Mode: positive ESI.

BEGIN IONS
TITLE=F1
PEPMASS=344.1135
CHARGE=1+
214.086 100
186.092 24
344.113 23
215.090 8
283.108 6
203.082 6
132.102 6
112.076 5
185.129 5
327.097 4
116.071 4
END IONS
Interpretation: Low-mass fragments fit 132.102 C6H14NO2+, 112.076 C6H10NO+. It comes off at 136 s.

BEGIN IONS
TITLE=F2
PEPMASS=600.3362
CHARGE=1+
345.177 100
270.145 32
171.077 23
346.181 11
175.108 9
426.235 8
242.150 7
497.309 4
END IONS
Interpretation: Fragment formulas: 345.177 C14H25N4O6+, 270.145 C12H20N3O4+. Likely formula C26H45N7O9 ([M+H]+, ion C26H46N7O9+). It comes off at 136 s.

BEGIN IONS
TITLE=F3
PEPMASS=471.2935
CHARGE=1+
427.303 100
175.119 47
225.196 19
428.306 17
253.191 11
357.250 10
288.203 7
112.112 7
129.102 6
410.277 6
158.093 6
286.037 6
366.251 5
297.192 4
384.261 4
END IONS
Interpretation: Mass differences fit CO2 to 427.303. Low-mass fragments fit 158.093 C6H12N3O2+, 129.102 C6H13N2O+, 112.112 C7H14N+. It comes off at 137 s.

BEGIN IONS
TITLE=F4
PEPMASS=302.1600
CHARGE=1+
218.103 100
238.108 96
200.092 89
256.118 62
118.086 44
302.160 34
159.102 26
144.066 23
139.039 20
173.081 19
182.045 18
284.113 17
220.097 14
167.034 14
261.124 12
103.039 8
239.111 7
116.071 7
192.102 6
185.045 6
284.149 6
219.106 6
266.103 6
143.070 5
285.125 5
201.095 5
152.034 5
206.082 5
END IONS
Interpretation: Mass differences fit C2H6O to 256.118. Ion formula probably C14H24NO6+. This scan alone may not settle the call. It comes off at 137 s.

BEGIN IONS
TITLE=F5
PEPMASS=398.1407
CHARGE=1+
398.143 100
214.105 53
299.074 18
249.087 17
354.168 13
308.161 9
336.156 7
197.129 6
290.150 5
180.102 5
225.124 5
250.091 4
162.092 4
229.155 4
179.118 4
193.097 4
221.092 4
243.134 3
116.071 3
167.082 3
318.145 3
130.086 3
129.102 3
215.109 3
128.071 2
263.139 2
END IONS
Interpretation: Ion formula probably C16H25NNaO9+. This scan alone may not settle the call. It comes off at 138 s.

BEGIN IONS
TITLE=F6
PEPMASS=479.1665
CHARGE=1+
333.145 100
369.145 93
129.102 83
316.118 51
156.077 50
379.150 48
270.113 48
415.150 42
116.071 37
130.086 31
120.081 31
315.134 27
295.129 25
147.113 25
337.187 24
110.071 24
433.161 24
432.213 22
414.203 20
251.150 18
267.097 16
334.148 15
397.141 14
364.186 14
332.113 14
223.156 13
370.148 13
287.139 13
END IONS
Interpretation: Mass differences fit CH2O2 to 433.161, CH2O2 + H2O to 415.150. Low-mass fragments fit 156.077 C6H10N3O2+, 147.113 C6H15N2O2+, 130.086 C6H12NO2+, 129.102 C6H13N2O+, 116.071 C5H10NO2+, 110.071 C5H8N3+. Commonly read as 110.071 (histidine immonium), though other structures fit. It comes off at 142 s.

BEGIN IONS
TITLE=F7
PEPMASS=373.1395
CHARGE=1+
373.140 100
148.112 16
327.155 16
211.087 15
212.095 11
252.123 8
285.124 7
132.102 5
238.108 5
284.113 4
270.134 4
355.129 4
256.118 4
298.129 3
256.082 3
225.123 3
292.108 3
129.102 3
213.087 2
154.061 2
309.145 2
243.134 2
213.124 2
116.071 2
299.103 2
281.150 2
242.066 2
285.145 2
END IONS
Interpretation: Mass differences fit H2O to 355.129, C6H10O5 to 211.087. Low-mass fragments fit 154.061 C6H8N3O2+, 148.112 C10H14N+, 132.102 C6H14NO2+, 129.102 C6H13N2O+, 116.071 C5H10NO2+. It comes off at 143 s.

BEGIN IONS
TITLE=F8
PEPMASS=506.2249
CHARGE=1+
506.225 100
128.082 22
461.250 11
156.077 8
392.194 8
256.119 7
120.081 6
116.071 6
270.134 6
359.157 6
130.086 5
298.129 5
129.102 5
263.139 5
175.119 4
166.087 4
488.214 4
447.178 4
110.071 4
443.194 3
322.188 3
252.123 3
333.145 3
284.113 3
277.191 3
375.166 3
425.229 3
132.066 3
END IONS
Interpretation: Mass differences fit H2O to 488.214. Assigned ions: 392.194 C18H26N5O5+, 359.157 C14H23N4O7+, 270.134 C13H20NO5+, 156.077 C6H10N3O2+, 128.082 C5H10N3O+, 116.071 C5H10NO2+. Likely formula C23H31N5O8 ([M+H]+, ion C23H32N5O8+). It comes off at 144 s.

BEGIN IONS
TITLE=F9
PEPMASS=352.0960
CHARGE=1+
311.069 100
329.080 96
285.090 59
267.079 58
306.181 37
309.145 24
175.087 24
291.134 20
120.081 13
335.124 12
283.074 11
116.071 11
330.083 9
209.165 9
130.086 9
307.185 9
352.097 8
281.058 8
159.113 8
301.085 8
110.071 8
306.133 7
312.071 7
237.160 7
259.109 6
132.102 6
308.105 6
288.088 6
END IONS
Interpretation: Low-mass fragments fit 132.102 C6H14NO2+, 130.086 C6H12NO2+, 116.071 C5H10NO2+, 110.071 C5H8N3+. It comes off at 146 s.

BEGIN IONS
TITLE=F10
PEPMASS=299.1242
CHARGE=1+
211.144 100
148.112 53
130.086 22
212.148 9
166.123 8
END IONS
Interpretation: Ion formula probably C13H19N2O6+. Another ion of the same compound would help confirm this. It comes off at 148 s.

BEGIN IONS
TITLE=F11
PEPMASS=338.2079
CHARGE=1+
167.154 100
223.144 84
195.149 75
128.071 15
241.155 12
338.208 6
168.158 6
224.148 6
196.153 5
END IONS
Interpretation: Main product ions: 223.144 C12H19N2O2+, 195.149 C11H19N2O+, 167.154 C10H19N2+, 128.071 C6H10NO2+. Likely formula C17H27N3O4 ([M+H]+, ion C17H28N3O4+). It comes off at 149 s.

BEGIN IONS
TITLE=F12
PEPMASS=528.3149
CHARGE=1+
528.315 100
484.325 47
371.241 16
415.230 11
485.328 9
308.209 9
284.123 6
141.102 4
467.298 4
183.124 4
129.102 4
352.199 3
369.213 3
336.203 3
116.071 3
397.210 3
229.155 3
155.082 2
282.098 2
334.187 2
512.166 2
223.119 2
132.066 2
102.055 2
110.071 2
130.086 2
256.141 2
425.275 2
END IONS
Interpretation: Mass differences fit CO2 to 484.325. Low-mass fragments fit 155.082 C7H11N2O2+, 141.102 C7H13N2O+, 129.102 C6H13N2O+, 116.071 C5H10NO2+. It comes off at 159 s.

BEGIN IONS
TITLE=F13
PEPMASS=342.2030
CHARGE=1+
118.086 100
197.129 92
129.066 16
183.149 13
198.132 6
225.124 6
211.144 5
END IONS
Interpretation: Assigned ions: 197.129 C10H17N2O2+, 129.066 C5H9N2O2+, 118.086 C5H12NO2+. Ion formula probably C16H28N3O5+. It comes off at 159 s.

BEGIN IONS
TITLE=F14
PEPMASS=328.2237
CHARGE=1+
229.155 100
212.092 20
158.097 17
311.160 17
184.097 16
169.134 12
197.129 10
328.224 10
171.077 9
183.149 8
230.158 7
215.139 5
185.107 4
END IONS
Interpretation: Peaks explained: 229.155 C11H21N2O3+, 212.092 C10H14NO4+, 158.097 C11H12N+. Likely formula C16H29N3O4 ([M+H]+, ion C16H30N3O4+). Class: Carboxylic acids and derivatives. It comes off at 160 s.
Structure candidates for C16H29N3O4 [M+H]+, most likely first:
0.19 Diprotin B, CC(C)CC(NC(=O)C1CCCN1C(=O)C(N)C(C)C)C(=O)O
0.09 CCC(C)C(NC(=O)C1CCCN1C(=O)C(N)C(C)C)C(=O)O
0.72 something else

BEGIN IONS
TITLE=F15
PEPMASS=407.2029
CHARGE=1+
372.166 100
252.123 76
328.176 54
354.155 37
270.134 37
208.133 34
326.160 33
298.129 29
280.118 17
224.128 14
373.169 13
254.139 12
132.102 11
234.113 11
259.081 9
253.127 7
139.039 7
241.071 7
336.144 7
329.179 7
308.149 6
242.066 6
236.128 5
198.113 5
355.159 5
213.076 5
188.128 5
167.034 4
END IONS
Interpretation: Mass differences fit H2O + NH3 to 372.166. Ion formula probably C17H31N2O9+. Another ion of the same compound would help confirm this. It comes off at 161 s.

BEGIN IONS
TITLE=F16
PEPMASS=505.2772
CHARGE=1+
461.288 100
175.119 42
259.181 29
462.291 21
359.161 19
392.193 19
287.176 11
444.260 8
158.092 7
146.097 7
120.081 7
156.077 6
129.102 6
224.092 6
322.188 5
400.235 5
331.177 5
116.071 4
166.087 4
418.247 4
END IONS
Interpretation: Mass differences fit CO2 to 461.288. Fragment formulas: 461.288 C23H37N6O4+, 392.193 C18H26N5O5+, 359.161 C19H23N2O5+, 287.176 C17H23N2O2+, 259.181 C16H23N2O+, 175.119 C6H15N4O2+. Likely formula C24H36N6O6 ([M+H]+, ion C24H37N6O6+). It comes off at 164 s.

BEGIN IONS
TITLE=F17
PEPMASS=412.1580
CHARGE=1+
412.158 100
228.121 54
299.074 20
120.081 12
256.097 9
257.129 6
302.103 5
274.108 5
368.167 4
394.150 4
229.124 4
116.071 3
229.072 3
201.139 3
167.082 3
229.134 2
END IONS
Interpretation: Likely formula C17H27NO9 ([M+Na]+, ion C17H27NNaO9+). Another ion of the same compound would help confirm this. It comes off at 167 s.

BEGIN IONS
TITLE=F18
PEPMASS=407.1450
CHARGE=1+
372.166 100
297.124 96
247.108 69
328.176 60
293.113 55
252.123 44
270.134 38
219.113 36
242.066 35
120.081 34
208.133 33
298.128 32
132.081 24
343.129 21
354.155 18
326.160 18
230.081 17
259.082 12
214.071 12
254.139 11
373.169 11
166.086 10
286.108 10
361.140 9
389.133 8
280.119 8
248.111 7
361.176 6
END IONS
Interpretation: Mass differences fit CH2O2 + H2O to 343.129. Peaks explained: 297.124 C17H17N2O3+, 293.113 C14H17N2O5+, 252.123 C13H18NO4+, 247.108 C13H15N2O3+. Likely formula C19H22N2O8 ([M+H]+, ion C19H23N2O8+). It comes off at 168 s.

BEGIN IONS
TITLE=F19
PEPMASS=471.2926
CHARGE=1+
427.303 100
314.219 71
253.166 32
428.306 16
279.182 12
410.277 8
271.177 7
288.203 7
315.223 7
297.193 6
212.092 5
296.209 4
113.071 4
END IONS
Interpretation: Mass differences fit CO2 to 427.303. It comes off at 169 s.

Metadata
Organism or sample type: Streptomyces sp. BK329
MS platform: Q Exactive
Medium: R2A
Material: culture supernatant
Method: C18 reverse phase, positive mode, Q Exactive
Extract: methanol-water (1:1)
Strain: Streptomyces sp. BK329
Data set: Populus trees 153 microbial isolates
Tags: Populus tree, Plant-microbiome
Accession: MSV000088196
